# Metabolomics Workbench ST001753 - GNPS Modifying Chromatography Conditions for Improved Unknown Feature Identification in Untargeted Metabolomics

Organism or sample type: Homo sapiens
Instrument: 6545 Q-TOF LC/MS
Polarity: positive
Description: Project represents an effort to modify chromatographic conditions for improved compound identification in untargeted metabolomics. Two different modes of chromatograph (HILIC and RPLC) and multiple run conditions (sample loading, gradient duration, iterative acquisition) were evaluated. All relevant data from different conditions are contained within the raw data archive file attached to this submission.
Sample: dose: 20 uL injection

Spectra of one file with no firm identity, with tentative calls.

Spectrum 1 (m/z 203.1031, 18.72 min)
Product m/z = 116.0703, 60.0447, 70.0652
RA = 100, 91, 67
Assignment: [M+H]+ of C8H14N2O4; probably Ser-Pro, NC(CO)C(=O)N1CCCC1C(=O)O or a near isomer.
Ranked candidates for C8H14N2O4 [M+H]+: Ser-Pro, NC(CO)C(=O)N1CCCC1C(=O)O, p=0.71; other, p=0.29
Annotated peaks: 116.0703 = C5H10NO2+ (loss of C3H5NO2); 70.0652 = C4H8N+ (loss of C4H7NO4); 60.0447 = C2H6NO+ (loss of C6H9NO3)

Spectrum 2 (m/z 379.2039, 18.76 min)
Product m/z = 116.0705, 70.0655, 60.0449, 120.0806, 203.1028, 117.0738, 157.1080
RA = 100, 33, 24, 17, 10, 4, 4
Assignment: Fragments with one fitting formula: 120.0806 C8H10N+, 116.0705 C5H10NO2+, 70.0655 C4H8N+, 60.0449 C2H6NO+.

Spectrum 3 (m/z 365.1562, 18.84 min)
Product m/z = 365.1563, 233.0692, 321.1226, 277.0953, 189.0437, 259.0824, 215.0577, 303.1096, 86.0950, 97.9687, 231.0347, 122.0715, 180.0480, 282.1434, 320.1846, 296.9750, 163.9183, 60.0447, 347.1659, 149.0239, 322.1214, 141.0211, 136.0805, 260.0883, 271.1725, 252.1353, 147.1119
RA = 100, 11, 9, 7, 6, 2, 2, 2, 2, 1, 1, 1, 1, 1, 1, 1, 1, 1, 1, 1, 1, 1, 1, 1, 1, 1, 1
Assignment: Fragments with one fitting formula: 122.0715 C6H8N3+, 60.0447 C2H6NO+.

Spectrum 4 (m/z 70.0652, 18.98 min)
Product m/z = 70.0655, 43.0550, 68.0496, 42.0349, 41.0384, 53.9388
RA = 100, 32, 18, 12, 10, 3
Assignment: Ion formula probably C4H8N+. The call may need more than this one scan.
Annotated peaks: 70.0655 = C4H8N+ precursor; 43.0550 = C3H7+ (loss of HCN); 41.0384 = C3H5+ (loss of CH3N)

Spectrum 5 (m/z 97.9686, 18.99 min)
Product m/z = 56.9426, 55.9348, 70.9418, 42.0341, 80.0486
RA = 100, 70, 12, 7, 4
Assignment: Likely inorganic or metal-containing ion.

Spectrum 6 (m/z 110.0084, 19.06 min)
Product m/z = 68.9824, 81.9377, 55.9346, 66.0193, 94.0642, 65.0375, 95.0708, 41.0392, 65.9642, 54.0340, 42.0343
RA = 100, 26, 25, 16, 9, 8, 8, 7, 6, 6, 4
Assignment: Likely inorganic or metal-containing ion.

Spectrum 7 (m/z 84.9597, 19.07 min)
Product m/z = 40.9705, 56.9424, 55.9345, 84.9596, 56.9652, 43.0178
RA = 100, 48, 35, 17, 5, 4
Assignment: Likely inorganic or metal-containing ion.

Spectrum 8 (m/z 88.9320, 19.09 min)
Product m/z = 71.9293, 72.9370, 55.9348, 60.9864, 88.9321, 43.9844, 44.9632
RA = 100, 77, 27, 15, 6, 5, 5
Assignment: Likely inorganic or metal-containing ion.

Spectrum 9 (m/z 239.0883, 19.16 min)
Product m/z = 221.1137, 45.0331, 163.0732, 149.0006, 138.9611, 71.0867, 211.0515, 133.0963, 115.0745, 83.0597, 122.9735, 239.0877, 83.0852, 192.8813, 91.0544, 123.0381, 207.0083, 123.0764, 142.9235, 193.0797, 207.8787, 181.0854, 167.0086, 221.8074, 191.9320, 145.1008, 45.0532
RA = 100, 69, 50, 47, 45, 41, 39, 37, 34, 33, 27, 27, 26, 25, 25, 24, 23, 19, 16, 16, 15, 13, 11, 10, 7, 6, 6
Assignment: Fragments with one fitting formula: 83.0852 C6H11+, 83.0597 C4H7N2+, 45.0331 C2H5O+.

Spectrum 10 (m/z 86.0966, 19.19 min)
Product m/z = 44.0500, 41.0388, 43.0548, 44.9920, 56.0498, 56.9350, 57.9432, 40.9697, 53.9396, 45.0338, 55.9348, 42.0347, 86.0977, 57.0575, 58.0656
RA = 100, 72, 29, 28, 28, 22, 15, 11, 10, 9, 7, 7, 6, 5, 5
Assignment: Ion formula probably C5H12N+.
Annotated peaks: 58.0656 = C3H8N+ (loss of C2H4); 56.0498 = C3H6N+ (loss of C2H6); 44.0500 = C2H6N+ (loss of C3H6); 43.0548 = C3H7+ (loss of C2H5N); 42.0347 = C2H4N+ (loss of C3H8); 41.0388 = C3H5+ (loss of C2H7N)

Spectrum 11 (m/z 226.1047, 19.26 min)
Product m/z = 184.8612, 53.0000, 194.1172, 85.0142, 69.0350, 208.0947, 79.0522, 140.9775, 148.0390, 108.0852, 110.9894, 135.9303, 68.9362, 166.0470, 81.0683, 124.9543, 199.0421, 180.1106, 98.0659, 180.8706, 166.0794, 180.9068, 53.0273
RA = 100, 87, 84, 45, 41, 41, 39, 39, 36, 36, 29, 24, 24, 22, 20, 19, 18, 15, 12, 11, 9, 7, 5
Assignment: Ion formula probably C9H17NNaO4+. Some main peaks are unassigned, so the spectrum may be mixed.

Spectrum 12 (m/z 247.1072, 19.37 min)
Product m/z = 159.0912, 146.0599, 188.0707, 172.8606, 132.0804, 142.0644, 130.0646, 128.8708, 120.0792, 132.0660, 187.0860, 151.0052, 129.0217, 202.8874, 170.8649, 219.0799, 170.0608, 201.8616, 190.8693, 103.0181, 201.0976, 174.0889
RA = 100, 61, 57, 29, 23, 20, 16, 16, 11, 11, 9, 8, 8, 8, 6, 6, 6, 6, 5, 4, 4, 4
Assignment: Ranked ion formulas (unconfirmed): C13H15N2O3+ (55% of fragment height). If right, neutral C13H14N2O3, [M+H]+. Assuming C13H15N2O3+: fragment formulas: 188.0707 C11H10NO2+, 187.0860 C11H11N2O+, 170.0608 C11H8NO+, 159.0912 C10H11N2+, 146.0599 C9H8NO+, 142.0644 C10H8N+, 132.0804 C9H10N+, 132.0660 C5H10NO3+, 130.0646 C9H8N+. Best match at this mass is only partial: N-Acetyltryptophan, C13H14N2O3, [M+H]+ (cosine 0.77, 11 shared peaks).

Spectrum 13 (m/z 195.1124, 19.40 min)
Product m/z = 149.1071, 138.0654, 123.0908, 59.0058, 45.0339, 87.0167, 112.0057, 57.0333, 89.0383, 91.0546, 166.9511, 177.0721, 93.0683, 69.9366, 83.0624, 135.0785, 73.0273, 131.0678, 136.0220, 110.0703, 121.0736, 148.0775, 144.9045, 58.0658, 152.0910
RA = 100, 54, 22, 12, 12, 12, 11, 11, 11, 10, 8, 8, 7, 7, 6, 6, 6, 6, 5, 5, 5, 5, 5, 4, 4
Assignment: Likely formula C10H14N2O2 ([M+H]+, ion C10H15N2O2+).
Ranked candidates for C10H14N2O2 [M+H]+: 3-ethyl-4-(1H-imidazol-5-ylmethyl)oxolan-2-one, CCC1C(=O)OCC1Cc1cnc[nH]1, p=0.18; Cc1cnc(C)c(CC(C)C(=O)O)n1 (in silico), p=0.06; other, p=0.76
Annotated peaks: 149.1071 = C9H13N2+ (loss of CH2O2); 123.0908 = C7H11N2+ (loss of C3H4O2); 91.0546 = C7H7+ (loss of C3H8N2O2); 89.0383 = C7H5+ (loss of C3H10N2O2); 73.0273 = C3H5O2+ (loss of C7H10N2); 58.0658 = C3H8N+ (loss of C7H7NO2); 57.0333 = C3H5O+ (loss of C7H10N2O); 45.0339 = C2H5O+ (loss of C8H10N2O)

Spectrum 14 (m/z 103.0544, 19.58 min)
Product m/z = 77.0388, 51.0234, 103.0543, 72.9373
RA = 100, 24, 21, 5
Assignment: Ion formula probably C8H7+.
Annotated peaks: 103.0543 = C8H7+ precursor; 77.0388 = C6H5+ (loss of C2H2); 51.0234 = C4H3+ (loss of C4H4)

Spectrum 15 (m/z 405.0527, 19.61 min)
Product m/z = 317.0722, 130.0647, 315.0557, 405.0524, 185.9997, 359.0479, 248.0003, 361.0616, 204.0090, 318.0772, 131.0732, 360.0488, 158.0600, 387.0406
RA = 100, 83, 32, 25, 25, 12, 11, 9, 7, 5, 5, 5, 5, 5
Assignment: Precursor loses CH2O2 to 359.0479. Fragments with one fitting formula: 130.0647 C9H8N+.

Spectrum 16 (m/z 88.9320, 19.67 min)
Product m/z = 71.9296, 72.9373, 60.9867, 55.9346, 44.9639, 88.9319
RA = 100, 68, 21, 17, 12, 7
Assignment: Likely inorganic or metal-containing ion.
